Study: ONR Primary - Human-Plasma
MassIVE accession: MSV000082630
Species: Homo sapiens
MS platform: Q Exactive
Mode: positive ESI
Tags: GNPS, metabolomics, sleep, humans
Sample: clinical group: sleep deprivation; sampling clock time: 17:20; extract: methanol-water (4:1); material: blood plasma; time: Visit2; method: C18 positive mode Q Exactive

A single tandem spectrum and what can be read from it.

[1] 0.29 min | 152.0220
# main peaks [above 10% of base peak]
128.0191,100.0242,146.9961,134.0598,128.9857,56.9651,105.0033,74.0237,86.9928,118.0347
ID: Neutral losses: H2S to 118.0347. By mass alone: 74.0237 C2H4NO2+.
